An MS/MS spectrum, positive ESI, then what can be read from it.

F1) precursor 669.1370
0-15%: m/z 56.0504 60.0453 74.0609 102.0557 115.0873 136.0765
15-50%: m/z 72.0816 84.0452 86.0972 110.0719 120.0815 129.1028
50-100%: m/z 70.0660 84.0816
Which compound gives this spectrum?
By mass alone: 136.0765 C8H10NO+, 129.1028 C6H13N2O+, 120.0815 C8H10N+, 110.0719 C5H8N3+, 102.0557 C4H8NO2+, 86.0972 C5H12N+, 84.0816 C5H10N+, 84.0452 C4H6NO+, 74.0609 C3H8NO+, 72.0816 C4H10N+, 70.0660 C4H8N+, 60.0453 C2H6NO+, 56.0504 C3H6N+. Possible markers: 120.0815 (phenylalanine immonium), 110.0719 (histidine immonium), 86.0972 (leucine or isoleucine immonium). RT = 2.3 min

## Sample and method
Organism or sample type: Mus musculus
Mass spectrometer: Q Exactive Plus
Run details: method: C8 reverse phase, positive polarity, ddMS2, Q Exactive Plus; treatment: influenza A virus infection; material: lung tissue; latitude and longitude as deposited: 35.19 N, 97.44 W; health: influenza; extract: methanol-water then dichloromethane-methanol
Title: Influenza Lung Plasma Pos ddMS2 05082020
